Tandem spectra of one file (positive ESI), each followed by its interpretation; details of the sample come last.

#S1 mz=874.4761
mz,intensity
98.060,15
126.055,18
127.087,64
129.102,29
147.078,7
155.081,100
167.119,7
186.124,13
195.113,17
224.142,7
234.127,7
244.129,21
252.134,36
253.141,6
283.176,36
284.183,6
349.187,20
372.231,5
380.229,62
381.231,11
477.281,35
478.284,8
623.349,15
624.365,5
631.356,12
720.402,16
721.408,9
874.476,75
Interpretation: Likely formula C40H63N11O11 ([M+H]+, ion C40H64N11O11+). Class: Polypeptides. tR 0.6 min.
Structure candidates for C40H63N11O11 [M+H]+, most likely first: 0.14 NCCCCC(NC(=O)CNC(=O)C1CCCN1C(=O)C1CCCN1C(=O)C1CCCN1C(=O)C1CCCN1C(=O)CN)C(=O)N1CCCC1C(=O)NC(CCC(N)=O)C(=O)O (in silico); 0.86 none of these
Annotated peaks: 98.060 = C5H8NO+; 126.055 = C6H8NO2+; 127.087 = C6H11N2O+; 129.102 = C6H13N2O+; 155.081 = C7H11N2O2+; 167.119 = C9H15N2O+; 186.124 = C8H16N3O2+; 195.113 = C10H15N2O2+; 234.127 = C17H16N+; 244.129 = C10H18N3O4+; 252.134 = C12H18N3O3+; 253.141 = C10H17N6O2+; 284.183 = C11H22N7O2+; 874.476 = C40H64N11O11+ (precursor)

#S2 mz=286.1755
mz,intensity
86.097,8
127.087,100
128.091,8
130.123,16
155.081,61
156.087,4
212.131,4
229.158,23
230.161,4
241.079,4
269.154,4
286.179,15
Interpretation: Ranked ion formulas (unconfirmed): C13H24N3O4+, score 0.80. The first would be C13H23N3O4 as [M+H]+. Assuming C13H24N3O4+: fragment formulas: 155.081 C7H11N2O2+, 130.123 C7H16NO+, 127.087 C6H11N2O+, 86.097 C5H12N+. tR 1.2 min.

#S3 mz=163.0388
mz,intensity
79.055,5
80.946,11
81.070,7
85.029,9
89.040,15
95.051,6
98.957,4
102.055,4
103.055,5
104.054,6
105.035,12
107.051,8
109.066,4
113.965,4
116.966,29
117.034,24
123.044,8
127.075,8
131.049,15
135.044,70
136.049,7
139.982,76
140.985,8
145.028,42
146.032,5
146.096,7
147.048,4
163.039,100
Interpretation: Likely formula C9H6O3 ([M+H]+, ion C9H7O3+). tR 0.5 min.

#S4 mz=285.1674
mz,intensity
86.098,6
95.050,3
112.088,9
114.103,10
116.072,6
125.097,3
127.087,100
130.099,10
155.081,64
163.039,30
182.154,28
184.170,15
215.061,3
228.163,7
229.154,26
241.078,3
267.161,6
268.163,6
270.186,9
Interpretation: Low-mass fragments fit 127.087 C6H11N2O+. tR 1.2 min.

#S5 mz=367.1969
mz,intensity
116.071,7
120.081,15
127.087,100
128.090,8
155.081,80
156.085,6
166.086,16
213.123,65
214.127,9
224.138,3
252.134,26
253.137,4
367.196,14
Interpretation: [M+H]+ of C17H26N4O5; probably NCC(=O)N1CCCC1C(=O)N1CCCC1C(=O)N1CCCC1C(=O)O or a near isomer. Class: Polypeptides. tR 0.6 min.
Structure candidates for C17H26N4O5 [M+H]+, most likely first: 0.74 NCC(=O)N1CCCC1C(=O)N1CCCC1C(=O)N1CCCC1C(=O)O; 0.26 none of these
Annotated peaks: 116.071 = C5H10NO2+; 120.081 = C8H10N+; 127.087 = C6H11N2O+; 155.081 = C7H11N2O2+; 166.086 = C9H12NO2+; 213.123 = C10H17N2O3+ loss of C7H10N2O2; 252.134 = C12H18N3O3+ loss of C5H9NO2; 367.196 = C17H27N4O5+ (precursor)

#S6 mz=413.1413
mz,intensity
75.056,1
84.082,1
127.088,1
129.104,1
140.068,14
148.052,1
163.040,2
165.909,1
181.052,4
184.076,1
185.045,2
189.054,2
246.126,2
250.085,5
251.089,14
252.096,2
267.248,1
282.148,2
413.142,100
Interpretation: Composition C17H26NaO10+; not identified further. A better scan would help confirm this. tR 0.8 min.

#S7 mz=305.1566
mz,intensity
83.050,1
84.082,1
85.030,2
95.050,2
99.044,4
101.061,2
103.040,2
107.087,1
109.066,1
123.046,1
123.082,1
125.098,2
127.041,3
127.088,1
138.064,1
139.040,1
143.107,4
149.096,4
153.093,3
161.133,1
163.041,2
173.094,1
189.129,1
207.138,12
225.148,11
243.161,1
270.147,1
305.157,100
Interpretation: Composition C12H26NaO7+; not identified further. This ion alone may not settle the call. tR 1.5 min.

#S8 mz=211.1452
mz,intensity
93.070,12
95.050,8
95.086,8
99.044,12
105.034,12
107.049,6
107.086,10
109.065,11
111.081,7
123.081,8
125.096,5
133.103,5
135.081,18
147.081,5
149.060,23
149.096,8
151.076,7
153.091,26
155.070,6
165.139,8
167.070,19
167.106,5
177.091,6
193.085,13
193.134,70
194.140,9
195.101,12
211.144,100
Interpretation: Ion formula probably C11H19N2O2+. The call may need more than this one scan. tR 1.6 min.
Structure candidates for C11H18N2O2 [M+H]+, most likely first: 0.12 8-(1H-imidazol-5-yl)octanoic acid, O=C(O)CCCCCCCc1cnc[nH]1; 0.88 none of these
Annotated peaks: 93.070 = C7H9+ loss of C4H10N2O2; 95.050 = C6H7O+ loss of C5H12N2O; 95.086 = C7H11+ loss of C4H8N2O2; 99.044 = C5H7O2+ loss of C6H12N2; 105.034 = C7H5O+ loss of C4H14N2O; 107.049 = C7H7O+ loss of C4H12N2O; 107.086 = C8H11+ loss of C3H8N2O2; 109.065 = C7H9O+ loss of C4H10N2O; 111.081 = C7H11O+ loss of C4H8N2O; 147.081 = C10H11O+ loss of CH8N2O; 149.096 = C10H13O+ loss of CH6N2O; 151.076 = C9H11O2+ loss of C2H8N2; 153.091 = C9H13O2+ loss of C2H6N2; 165.139 = C10H17N2+ loss of CH2O2; 167.106 = C10H15O2+ loss of CH4N2; 193.134 = C11H17N2O+ loss of H2O; 211.144 = C11H19N2O2+ (precursor)

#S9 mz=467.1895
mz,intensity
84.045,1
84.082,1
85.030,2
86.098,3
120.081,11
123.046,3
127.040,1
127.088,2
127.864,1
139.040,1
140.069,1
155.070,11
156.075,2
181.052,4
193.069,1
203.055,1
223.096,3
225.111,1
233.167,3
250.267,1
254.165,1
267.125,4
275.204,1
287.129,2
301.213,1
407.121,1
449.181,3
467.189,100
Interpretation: Low-mass fragments fit 155.070 C8H11O3+, 120.081 C8H10N+. tR 1.5 min.

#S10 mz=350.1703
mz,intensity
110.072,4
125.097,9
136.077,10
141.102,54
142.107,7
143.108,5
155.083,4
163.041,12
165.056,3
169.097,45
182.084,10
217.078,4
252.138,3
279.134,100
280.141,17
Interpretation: Ion formula probably C17H24N3O5+. tR 1.0 min.
Structure candidates for C17H23N3O5 [M+H]+, most likely first: 0.17 Ala-Pro-Tyr, CC(N)C(=O)N1CCCC1C(=O)NC(Cc1ccc(O)cc1)C(=O)O; 0.08 CNCC(=O)N1CCCC1C(=O)NC(Cc1ccc(O)cc1)C(=O)O (in silico); 0.75 none of these
Annotated peaks: 141.102 = C7H13N2O+; 169.097 = C8H13N2O2+ loss of C9H11NO3; 279.134 = C14H19N2O4+ loss of C3H5NO; 280.141 = C14H20N2O4+•

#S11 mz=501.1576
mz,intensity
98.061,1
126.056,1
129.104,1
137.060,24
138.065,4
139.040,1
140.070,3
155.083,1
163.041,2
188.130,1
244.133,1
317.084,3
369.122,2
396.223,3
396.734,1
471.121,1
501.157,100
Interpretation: Tentatively Kelampayoside A, COc1cc(OC2OC(COC3OCC(O)(CO)C3O)C(O)C(O)C2O)cc(OC)c1OC or a related isomer (C20H30O13, [M+Na]+). A better scan would help confirm this. tR 1.6 min.
Structure candidates for C20H30O13 [M+Na]+, most likely first: 0.13 Kelampayoside A, COc1cc(OC2OC(COC3OCC(O)(CO)C3O)C(O)C(O)C2O)cc(OC)c1OC; 0.04 COc1cc(OC2OC(COC3OCC(O)C(O)C3O)C(O)C(O)C2O)cc(OC)c1OC; 0.83 none of these
Annotated peaks: 137.060 = C8H9O2+; 317.084 = C11H18NaO9+ loss of C9H12O4; 501.157 = C20H30NaO13+ (precursor)

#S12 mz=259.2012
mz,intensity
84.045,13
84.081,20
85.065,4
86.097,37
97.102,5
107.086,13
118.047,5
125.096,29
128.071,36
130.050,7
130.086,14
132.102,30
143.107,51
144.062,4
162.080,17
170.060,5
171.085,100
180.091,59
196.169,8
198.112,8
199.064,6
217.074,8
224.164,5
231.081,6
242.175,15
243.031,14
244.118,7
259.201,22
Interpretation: Neutral losses: NH3 to 242.175. Low-mass fragments fit 143.107 C8H15O2+, 132.102 C6H14NO2+, 130.086 C6H12NO2+, 130.050 C5H8NO3+, 128.071 C6H10NO2+, 97.102 C7H13+, 86.097 C5H12N+, 84.081 C5H10N+, 84.045 C4H6NO+. tR 1.0 min.

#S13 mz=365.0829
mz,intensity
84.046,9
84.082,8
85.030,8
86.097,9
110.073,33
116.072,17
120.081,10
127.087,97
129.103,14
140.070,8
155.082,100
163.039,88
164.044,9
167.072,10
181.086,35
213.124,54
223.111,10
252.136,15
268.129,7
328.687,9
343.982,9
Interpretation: Ranked ion formulas (unconfirmed): C12H17N2O11+, score 0.43. Low-mass fragments fit 155.082 C7H11N2O2+, 127.087 C6H11N2O+, 120.081 C8H10N+, 86.097 C5H12N+. tR 1.2 min.

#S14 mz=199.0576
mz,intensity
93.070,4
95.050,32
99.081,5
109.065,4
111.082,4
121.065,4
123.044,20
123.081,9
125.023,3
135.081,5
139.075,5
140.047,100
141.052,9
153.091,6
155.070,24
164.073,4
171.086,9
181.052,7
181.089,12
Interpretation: Ion formula probably C7H12NaO5+. The call may need more than this one scan. tR 1.0 min.
Annotated peaks: 95.050 = C6H7O+ loss of CH5NaO4; 123.044 = C7H7O2+ loss of H5NaO3; 140.047 = C7H8O3+•

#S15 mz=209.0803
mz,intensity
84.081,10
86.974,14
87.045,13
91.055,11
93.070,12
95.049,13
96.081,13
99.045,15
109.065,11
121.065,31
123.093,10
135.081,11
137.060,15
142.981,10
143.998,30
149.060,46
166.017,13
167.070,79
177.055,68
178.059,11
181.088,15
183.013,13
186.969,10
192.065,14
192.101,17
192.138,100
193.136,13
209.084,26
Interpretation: Neutral losses: CH4O to 177.055, C2H2O to 167.070, C2H4O2 to 149.060. Low-mass fragments fit 121.065 C8H9O+, 109.065 C7H9O+, 99.045 C5H7O2+, 95.049 C6H7O+, 93.070 C7H9+, 91.055 C7H7+, 87.045 C4H7O2+. tR 0.5 min.

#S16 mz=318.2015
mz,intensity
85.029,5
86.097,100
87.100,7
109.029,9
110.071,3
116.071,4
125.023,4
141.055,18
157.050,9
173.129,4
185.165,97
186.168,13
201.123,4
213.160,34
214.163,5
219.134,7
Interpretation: Tentatively Ile-Ser-Val, CCC(C)C(N)C(=O)NC(CO)C(=O)NC(C(=O)O)C(C)C or a related isomer (C14H27N3O5, [M+H]+). Class: Polypeptides. tR 0.6 min.
Annotated peaks: 85.029 = C4H5O2+; 86.097 = C5H12N+; 109.029 = C6H5O2+; 116.071 = C5H10NO2+; 141.055 = C7H9O3+ loss of C7H19N3O2; 157.050 = C7H9O4+ loss of C7H19N3O; 185.165 = C10H21N2O+ loss of C4H7NO4; 213.160 = C11H21N2O2+ loss of C3H7NO3; 219.134 = C9H19N2O4+ loss of C5H9NO

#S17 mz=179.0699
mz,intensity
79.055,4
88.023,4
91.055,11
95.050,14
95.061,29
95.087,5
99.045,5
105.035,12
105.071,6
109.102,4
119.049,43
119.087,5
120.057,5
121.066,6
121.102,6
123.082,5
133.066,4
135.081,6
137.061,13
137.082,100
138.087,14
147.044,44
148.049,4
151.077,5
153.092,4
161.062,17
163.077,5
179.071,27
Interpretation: Composition C10H11O3+; not identified further. This ion alone may not settle the call. tR 0.4 min.

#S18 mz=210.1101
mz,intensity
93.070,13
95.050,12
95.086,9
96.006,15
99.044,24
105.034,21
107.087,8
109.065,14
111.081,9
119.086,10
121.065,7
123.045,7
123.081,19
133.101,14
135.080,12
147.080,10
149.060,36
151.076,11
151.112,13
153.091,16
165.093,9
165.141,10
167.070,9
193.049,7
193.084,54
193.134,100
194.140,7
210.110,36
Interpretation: Likely formula C9H17NO3 ([M+Na]+, ion C9H17NNaO3+). This ion alone may not settle the call. tR 1.7 min.
Annotated peaks: 93.070 = C7H9+ loss of C2H8NNaO3; 95.050 = C6H7O+ loss of C3H10NNaO2; 95.086 = C7H11+ loss of C2H6NNaO3; 96.006 = C2H3NNaO2+ loss of C7H14O; 99.044 = C5H7O2+ loss of C4H10NNaO; 105.034 = C7H5O+ loss of C2H12NNaO2; 109.065 = C7H9O+ loss of C2H8NNaO2; 111.081 = C7H11O+ loss of C2H6NNaO2; 119.086 = C9H11+ loss of H6NNaO3; 121.065 = C8H9O+ loss of CH8NNaO2; 123.045 = C7H7O2+ loss of C2H10NNaO; 151.076 = C9H11O2+ loss of H6NNaO; 153.091 = C9H13O2+ loss of H4NNaO; 193.084 = C9H14NaO3+ loss of NH3; 210.110 = C9H17NNaO3+ (precursor)

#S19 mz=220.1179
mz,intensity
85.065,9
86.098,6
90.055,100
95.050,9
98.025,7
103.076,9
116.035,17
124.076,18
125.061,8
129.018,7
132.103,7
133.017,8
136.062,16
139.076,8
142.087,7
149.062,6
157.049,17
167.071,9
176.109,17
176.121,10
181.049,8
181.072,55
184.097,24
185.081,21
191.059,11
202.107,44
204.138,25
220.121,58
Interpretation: Neutral losses: H2O to 202.107, H2O + NH3 to 185.081, 2 H2O to 184.097. Low-mass fragments fit 142.087 C7H12NO2+, 136.062 C5H6N5+, 116.035 C4H6NO3+, 103.076 C5H11O2+, 90.055 C3H8NO2+, 85.065 C5H9O+. tR 0.7 min.

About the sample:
Organism: Homo sapiens
Mass spectrometer: Q Exactive
Sample metadata: material: skin swab
Data set: Wide MS Course Group 5 Person 1 through 2
Tags: Human Skin, Metabolomics, Meta-metabolimcs
